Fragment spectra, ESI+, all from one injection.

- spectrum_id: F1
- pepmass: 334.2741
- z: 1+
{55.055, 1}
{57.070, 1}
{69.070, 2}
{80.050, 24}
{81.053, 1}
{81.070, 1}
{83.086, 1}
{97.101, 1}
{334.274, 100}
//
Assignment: Likely 16-pyridin-1-ium-1-ylhexadecanoic acid, O=C(O)CCCCCCCCCCCCCCC[n+]1ccccc1 or a close isomer (C21H36NO2, [M]+). (p = 0.73). Eluted at 254 s.
Peaks:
57.070 C4H9+
69.070 C5H9+
80.050 C5H6N+
83.086 C6H11+
334.274 C21H36NO2+ precursor
Chance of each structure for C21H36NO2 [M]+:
16-pyridin-1-ium-1-ylhexadecanoic acid, O=C(O)CCCCCCCCCCCCCCC[n+]1ccccc1, p=0.73
none of these, p=0.27

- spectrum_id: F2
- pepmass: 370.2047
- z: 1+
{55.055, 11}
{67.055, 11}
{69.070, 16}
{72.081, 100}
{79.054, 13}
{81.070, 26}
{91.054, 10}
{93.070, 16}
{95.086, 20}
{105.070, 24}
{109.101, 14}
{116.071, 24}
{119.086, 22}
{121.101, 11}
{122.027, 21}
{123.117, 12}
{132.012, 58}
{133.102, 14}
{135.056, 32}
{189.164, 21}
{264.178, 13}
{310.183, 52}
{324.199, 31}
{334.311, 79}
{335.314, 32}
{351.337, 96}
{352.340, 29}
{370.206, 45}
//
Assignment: Tentative composition C19H32NO4S+. (p = 0.53). Eluted at 255 s.
Peaks:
55.055 C4H7+
67.055 C5H7+
69.070 C5H9+
72.081 C4H10N+
79.054 C6H7+
81.070 C6H9+
91.054 C7H7+
93.070 C7H9+
95.086 C7H11+
105.070 C8H9+
109.101 C8H13+
116.071 C5H10NO2+
119.086 C9H11+
121.101 C9H13+
122.027 C3H8NO2S+
123.117 C9H15+
132.012 C4H6NO2S+
133.102 C10H13+
189.164 C14H21+ (loss of C5H11NO4S)
264.178 C16H26NS+ (loss of C3H6O4)
310.183 C17H28NO2S+ (loss of C2H4O2)
324.199 C18H30NO2S+ (loss of CH2O2)
370.206 C19H32NO4S+ precursor

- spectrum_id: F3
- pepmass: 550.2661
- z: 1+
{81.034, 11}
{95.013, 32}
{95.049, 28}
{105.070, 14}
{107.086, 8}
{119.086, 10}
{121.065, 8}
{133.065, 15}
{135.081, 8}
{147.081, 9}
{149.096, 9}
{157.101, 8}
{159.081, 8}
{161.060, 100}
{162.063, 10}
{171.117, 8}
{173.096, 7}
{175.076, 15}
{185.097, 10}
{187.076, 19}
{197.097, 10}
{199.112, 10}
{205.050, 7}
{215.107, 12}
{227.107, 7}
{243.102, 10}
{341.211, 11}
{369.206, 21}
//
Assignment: C28H40NO10+; most likely C28H36O10 as [M+NH4]+. No structure assigned. (p = 0.77). Eluted at 256 s.
Peaks:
81.034 C5H5O+
95.013 C5H3O2+
95.049 C6H7O+
105.070 C8H9+
107.086 C8H11+
119.086 C9H11+
121.065 C8H9O+
133.065 C9H9O+
135.081 C9H11O+
147.081 C10H11O+
149.096 C10H13O+
157.101 C12H13+
159.081 C11H11O+
161.060 C10H9O2+
171.117 C13H15+
173.096 C12H13O+
175.076 C11H11O2+
185.097 C13H13O+
187.076 C12H11O2+
197.097 C14H13O+
199.112 C14H15O+
205.050 C11H9O4+
215.107 C14H15O2+
227.107 C15H15O2+
243.102 C15H15O3+
341.211 C22H29O3+
369.206 C23H29O4+ (loss of C5H11NO6)
Chance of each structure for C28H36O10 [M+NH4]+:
Nomilinic acid, CC(=O)OC(CC(=O)O)C1(C)C(C(C)(C)O)CC(=O)C2(C)C1CCC1(C)C(c3ccoc3)OC(=O)C3OC312, p=0.34
CC(=O)OC1CC2C(C)(C)OC(=O)CC(O)C2(C)C2C(O)CC3(C)C(c4ccoc4)OC(=O)C4OC43C12C, p=0.03
none of these, p=0.63

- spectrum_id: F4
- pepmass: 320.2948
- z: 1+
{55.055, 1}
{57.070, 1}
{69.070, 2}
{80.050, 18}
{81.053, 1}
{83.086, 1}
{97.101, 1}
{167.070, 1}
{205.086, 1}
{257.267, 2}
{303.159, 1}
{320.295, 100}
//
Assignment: C21H38NO+; most likely C21H38NO as [M]+. No structure assigned. (p = 0.84). Eluted at 256 s.
Peaks:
55.055 C4H7+
69.070 C5H9+
80.050 C5H6N+
83.086 C6H11+
97.101 C7H13+
320.295 C21H38NO+ precursor
Chance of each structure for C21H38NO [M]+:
16-pyridin-1-ium-1-ylhexadecan-1-ol, OCCCCCCCCCCCCCCCC[n+]1ccccc1, p=0.16
none of these, p=0.84

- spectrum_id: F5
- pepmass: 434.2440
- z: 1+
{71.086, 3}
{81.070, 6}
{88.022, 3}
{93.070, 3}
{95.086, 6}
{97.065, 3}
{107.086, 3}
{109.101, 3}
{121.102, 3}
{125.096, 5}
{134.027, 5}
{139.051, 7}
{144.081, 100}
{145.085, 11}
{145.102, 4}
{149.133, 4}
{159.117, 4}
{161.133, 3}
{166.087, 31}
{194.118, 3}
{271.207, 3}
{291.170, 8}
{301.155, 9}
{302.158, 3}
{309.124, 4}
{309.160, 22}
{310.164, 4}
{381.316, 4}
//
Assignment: Candidate ion formulas, none certain: C26H32N3O3+ 0.76. The first would be C26H31N3O3 as [M+H]+. If C26H32N3O3+: fragment formulas: 309.160 C19H21N2O2+, 301.155 C17H21N2O3+, 291.170 C16H23N2O3+, 166.087 C9H12NO2+, 159.117 C12H15+, 145.102 C11H13+, 144.081 C10H10N+, 139.051 C6H7N2O2+, 125.096 C8H13O+, 95.086 C7H11+, 81.070 C6H9+. Eluted at 257 s.

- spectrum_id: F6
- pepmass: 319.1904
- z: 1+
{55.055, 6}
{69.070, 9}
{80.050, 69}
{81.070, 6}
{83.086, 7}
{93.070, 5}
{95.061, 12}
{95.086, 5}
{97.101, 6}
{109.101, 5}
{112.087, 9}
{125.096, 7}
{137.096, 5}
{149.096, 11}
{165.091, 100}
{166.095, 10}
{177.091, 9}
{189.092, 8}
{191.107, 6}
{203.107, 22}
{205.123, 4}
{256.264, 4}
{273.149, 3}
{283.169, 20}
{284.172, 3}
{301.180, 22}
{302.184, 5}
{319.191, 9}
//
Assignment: C19H27O4+; most likely C19H26O4 as [M+H]+. No structure assigned. (p = 0.82). Eluted at 261 s.
Peaks:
55.055 C4H7+
69.070 C5H9+
81.070 C6H9+
83.086 C6H11+
93.070 C7H9+
95.086 C7H11+
97.101 C7H13+
109.101 C8H13+
125.096 C8H13O+ (loss of C11H14O3)
137.096 C9H13O+ (loss of C10H14O3)
149.096 C10H13O+ (loss of C9H14O3)
165.091 C10H13O2+ (loss of C9H14O2)
177.091 C11H13O2+ (loss of C8H14O2)
189.092 C12H13O2+ (loss of C7H14O2)
191.107 C12H15O2+ (loss of C7H12O2)
203.107 C13H15O2+ (loss of C6H12O2)
283.169 C19H23O2+ (loss of 2 H2O)
301.180 C19H25O3+ (loss of H2O)
319.191 C19H27O4+ precursor
Chance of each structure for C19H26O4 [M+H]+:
Cc1c(C)c2c(c(C)c1O)C=CC(C)(CCCC(C)C(=O)O)O2 (in silico), p=0.12
none of these, p=0.88

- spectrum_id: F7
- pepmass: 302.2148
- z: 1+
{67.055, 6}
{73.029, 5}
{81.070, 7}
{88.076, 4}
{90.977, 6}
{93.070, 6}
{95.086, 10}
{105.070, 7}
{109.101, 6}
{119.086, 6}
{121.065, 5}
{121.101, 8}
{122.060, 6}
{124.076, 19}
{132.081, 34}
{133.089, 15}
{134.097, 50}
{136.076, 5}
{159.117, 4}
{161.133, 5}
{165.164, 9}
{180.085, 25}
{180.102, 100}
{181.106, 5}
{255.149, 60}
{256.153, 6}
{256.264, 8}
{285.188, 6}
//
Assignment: Tentative composition C16H32NO2S+. This scan alone may not settle the call. Some main peaks are unassigned, so the spectrum may be mixed. Eluted at 264 s.

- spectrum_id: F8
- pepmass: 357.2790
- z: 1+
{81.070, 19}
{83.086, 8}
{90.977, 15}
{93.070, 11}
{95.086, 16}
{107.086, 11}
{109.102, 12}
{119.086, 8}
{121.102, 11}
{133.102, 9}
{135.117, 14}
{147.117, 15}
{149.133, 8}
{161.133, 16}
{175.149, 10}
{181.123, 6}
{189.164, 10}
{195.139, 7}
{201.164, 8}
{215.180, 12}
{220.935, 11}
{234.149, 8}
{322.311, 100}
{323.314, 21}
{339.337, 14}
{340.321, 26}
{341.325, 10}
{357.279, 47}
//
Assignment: Composition C24H37O2+; not identified further. Eluted at 267 s.

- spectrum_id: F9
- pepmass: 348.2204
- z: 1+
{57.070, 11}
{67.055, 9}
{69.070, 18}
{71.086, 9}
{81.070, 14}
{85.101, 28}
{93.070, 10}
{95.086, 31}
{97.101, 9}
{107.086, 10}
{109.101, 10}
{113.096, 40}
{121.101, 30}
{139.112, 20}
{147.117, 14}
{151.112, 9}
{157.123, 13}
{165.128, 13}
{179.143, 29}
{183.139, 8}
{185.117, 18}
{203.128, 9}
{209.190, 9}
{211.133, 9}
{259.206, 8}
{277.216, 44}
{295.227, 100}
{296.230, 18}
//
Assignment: Low-mass fragments fit 157.123 C9H17O2+, 147.117 C11H15+, 139.112 C9H15O+, 121.101 C9H13+, 113.096 C7H13O+, 109.101 C8H13+, 107.086 C8H11+, 97.101 C7H13+, 95.086 C7H11+, 93.070 C7H9+, 85.101 C6H13+, 81.070 C6H9+, 71.086 C5H11+, 69.070 C5H9+, 67.055 C5H7+, 57.070 C4H9+. Eluted at 267 s.

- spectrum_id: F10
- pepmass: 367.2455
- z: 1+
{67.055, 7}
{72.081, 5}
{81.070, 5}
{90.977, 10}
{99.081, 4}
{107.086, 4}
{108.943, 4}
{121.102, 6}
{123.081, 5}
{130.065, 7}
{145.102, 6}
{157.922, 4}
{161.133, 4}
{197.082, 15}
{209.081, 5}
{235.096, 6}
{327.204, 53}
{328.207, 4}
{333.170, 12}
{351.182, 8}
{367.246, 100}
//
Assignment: Tentative composition C19H36NaO5+. Another ion of the same compound would help confirm this. Eluted at 268 s.

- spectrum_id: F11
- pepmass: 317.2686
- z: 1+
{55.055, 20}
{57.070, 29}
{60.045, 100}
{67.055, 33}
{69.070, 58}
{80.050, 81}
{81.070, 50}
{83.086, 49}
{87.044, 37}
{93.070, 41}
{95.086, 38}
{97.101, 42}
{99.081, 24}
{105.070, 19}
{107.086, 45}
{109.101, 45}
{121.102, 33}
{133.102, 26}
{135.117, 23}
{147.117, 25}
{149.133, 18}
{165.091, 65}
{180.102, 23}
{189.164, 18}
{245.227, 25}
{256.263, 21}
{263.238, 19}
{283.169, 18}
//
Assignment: Mass differences fit 3 H2O to 263.238. Low-mass fragments fit 109.101 C8H13+, 107.086 C8H11+, 105.070 C8H9+, 99.081 C6H11O+, 97.101 C7H13+, 95.086 C7H11+, 93.070 C7H9+, 87.044 C4H7O2+, 83.086 C6H11+, 81.070 C6H9+, 80.050 C5H6N+, 69.070 C5H9+, 67.055 C5H7+, 60.045 C2H6NO+, 57.070 C4H9+, 55.055 C4H7+. Eluted at 269 s.

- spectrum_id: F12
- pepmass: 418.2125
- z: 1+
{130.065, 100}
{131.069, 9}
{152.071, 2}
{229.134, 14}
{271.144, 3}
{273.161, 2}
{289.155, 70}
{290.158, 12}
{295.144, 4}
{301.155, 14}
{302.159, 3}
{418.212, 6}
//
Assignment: C25H28N3O3+; most likely C25H27N3O3 as [M+H]+. No structure assigned. (p = 0.89). Eluted at 270 s.
Peaks:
130.065 C9H8N+
229.134 C14H17N2O+ (loss of C11H11NO2)
289.155 C16H21N2O3+ (loss of C9H7N)
301.155 C17H21N2O3+ (loss of C8H7N)
418.212 C25H28N3O3+ precursor

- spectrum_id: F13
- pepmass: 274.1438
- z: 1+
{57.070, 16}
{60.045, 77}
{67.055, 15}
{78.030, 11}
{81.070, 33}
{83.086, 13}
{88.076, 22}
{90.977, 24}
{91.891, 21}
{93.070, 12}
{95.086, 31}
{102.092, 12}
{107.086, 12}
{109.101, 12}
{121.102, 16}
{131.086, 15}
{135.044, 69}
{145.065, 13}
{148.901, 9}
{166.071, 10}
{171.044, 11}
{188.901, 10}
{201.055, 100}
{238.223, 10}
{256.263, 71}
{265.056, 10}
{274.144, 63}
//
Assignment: C16H20NO3+; most likely C16H19NO3 as [M+H]+. No structure assigned. (p = 0.85). Eluted at 271 s.
Peaks:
57.070 C4H9+
60.045 C2H6NO+
67.055 C5H7+
81.070 C6H9+ (loss of C10H11NO3)
83.086 C6H11+ (loss of C10H9NO3)
88.076 C4H10NO+ (loss of C12H10O2)
93.070 C7H9+ (loss of C9H11NO3)
95.086 C7H11+ (loss of C9H9NO3)
102.092 C5H12NO+ (loss of C11H8O2)
107.086 C8H11+ (loss of C8H9NO3)
109.101 C8H13+ (loss of C8H7NO3)
121.102 C9H13+ (loss of C7H7NO3)
131.086 C10H11+ (loss of C6H9NO3)
135.044 C8H7O2+ (loss of C8H13NO)
145.065 C10H9O+ (loss of C6H11NO2)
171.044 C11H7O2+ (loss of C5H13NO)
201.055 C12H9O3+ (loss of C4H11N)
274.144 C16H20NO3+ precursor
Chance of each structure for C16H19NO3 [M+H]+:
Piperlonguminine, CC(C)CNC(=O)C=CC=Cc1ccc2c(c1)OCO2, p=0.29
none of these, p=0.71

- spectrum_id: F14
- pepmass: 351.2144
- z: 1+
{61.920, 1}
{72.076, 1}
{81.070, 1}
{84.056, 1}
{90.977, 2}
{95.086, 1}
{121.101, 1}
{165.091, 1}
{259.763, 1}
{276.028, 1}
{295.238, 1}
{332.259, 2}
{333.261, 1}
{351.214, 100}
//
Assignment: Tentative composition C18H32NaO5+. Another ion of the same compound would help confirm this. Eluted at 271 s.

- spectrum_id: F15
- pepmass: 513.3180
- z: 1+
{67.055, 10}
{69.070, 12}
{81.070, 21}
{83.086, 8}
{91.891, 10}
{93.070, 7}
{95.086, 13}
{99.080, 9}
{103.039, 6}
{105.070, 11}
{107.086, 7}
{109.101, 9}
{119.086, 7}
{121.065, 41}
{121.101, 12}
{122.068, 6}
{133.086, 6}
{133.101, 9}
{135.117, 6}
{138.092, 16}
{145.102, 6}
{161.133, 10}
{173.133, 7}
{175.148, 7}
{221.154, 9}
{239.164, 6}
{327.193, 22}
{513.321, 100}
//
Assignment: Tentative composition C29H46NaO6+. This scan alone may not settle the call. (p = 0.72). Eluted at 272 s.
Peaks:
67.055 C5H7+
69.070 C5H9+
81.070 C6H9+
83.086 C6H11+
93.070 C7H9+
95.086 C7H11+
99.080 C6H11O+
103.039 C4H7O3+
105.070 C8H9+
107.086 C8H11+
109.101 C8H13+
119.086 C9H11+
121.065 C8H9O+
121.101 C9H13+
133.101 C10H13+
135.117 C10H15+
145.102 C11H13+
161.133 C12H17+
173.133 C13H17+
175.148 C13H19+
221.154 C14H21O2+
239.164 C14H23O3+
327.193 C19H28NaO3+ (loss of C10H18O3)
513.321 C29H46NaO6+ precursor

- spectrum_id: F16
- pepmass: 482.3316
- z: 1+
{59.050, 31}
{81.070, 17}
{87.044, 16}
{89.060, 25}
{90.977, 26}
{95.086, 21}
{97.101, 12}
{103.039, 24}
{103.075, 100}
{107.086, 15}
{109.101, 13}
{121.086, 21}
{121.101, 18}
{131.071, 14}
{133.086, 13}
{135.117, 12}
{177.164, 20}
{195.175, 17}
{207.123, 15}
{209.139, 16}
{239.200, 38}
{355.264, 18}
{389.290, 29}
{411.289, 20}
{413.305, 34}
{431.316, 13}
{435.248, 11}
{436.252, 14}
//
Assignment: Low-mass fragments fit 135.117 C10H15+, 133.086 C6H13O3+, 131.071 C6H11O3+, 121.101 C9H13+, 121.086 C5H13O3+, 109.101 C8H13+, 107.086 C8H11+, 103.075 C5H11O2+, 103.039 C4H7O3+, 97.101 C7H13+, 95.086 C7H11+, 89.060 C4H9O2+, 87.044 C4H7O2+, 81.070 C6H9+, 59.050 C3H7O+. Commonly read as 89.060 (polyethylene glycol unit), though other structures fit. Eluted at 272 s.

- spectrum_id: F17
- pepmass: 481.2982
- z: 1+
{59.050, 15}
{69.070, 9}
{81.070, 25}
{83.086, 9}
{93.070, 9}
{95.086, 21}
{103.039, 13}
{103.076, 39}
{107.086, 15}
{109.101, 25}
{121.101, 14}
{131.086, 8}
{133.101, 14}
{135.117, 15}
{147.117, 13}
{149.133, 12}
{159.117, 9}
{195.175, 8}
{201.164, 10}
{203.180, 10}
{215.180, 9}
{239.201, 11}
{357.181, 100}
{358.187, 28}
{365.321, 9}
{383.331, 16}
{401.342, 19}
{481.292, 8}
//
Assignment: Mass differences fit SO3 to 401.342. Low-mass fragments fit 159.117 C12H15+, 149.133 C11H17+, 147.117 C11H15+, 135.117 C10H15+, 133.101 C10H13+, 131.086 C10H11+, 121.101 C9H13+, 109.101 C8H13+, 107.086 C8H11+, 103.076 C5H11O2+, 103.039 C4H7O3+, 95.086 C7H11+, 93.070 C7H9+, 83.086 C6H11+, 81.070 C6H9+, 69.070 C5H9+, 59.050 C3H7O+. Eluted at 274 s.

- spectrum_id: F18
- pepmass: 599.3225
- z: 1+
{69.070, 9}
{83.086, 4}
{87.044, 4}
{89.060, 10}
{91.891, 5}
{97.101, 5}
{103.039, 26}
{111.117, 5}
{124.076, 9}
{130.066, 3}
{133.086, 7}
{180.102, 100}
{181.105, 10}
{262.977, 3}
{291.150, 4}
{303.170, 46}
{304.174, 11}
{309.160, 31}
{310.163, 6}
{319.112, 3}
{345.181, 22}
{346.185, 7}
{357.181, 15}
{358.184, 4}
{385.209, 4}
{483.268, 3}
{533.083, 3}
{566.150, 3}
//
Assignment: Low-mass fragments fit 133.086 C6H13O3+, 124.076 C7H10NO+, 111.117 C8H15+, 103.039 C4H7O3+, 89.060 C4H9O2+, 69.070 C5H9+. Eluted at 275 s.

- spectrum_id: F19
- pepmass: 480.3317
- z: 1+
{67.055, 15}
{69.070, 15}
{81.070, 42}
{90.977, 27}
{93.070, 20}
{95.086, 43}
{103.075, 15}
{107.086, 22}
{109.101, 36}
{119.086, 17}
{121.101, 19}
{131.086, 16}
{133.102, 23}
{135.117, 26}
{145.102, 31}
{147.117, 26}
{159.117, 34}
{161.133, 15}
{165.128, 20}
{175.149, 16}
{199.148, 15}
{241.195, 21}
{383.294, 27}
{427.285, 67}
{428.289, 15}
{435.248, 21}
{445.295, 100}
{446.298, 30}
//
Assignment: C27H46NO6+; most likely C27H42O6 as [M+NH4]+. No structure assigned. (p = 0.89). Eluted at 276 s.
Peaks:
67.055 C5H7+
69.070 C5H9+
81.070 C6H9+
93.070 C7H9+
95.086 C7H11+
103.075 C5H11O2+
107.086 C8H11+
109.101 C8H13+
119.086 C9H11+
121.101 C9H13+
131.086 C10H11+
133.102 C10H13+
135.117 C10H15+
145.102 C11H13+
147.117 C11H15+
159.117 C12H15+
161.133 C12H17+
165.128 C11H17O+
175.149 C13H19+
199.148 C15H19+
241.195 C18H25+
383.294 C26H39O2+ (loss of CH7NO4)
427.285 C27H39O4+ (loss of 2 H2O + NH3)
445.295 C27H41O5+ (loss of H2O + NH3)
Chance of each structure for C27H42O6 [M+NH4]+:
CCC1C(O)C2C3CCC(C(C)CC(C(=O)O)C(=O)O)C3(C)CCC2C2(C)CCC(=O)CC12, p=0.15
none of these, p=0.85

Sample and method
Source: Homo sapiens
Acquired on: Q Exactive
Study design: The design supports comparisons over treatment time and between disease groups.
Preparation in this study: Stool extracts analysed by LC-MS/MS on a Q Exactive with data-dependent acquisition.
Sample metadata: time: week 2; material: feces; clinical group: Crohn's disease
Dataset: Untargeted Metabolomics Samples UCSD
Tags: untargeted metabolomics, LCMS
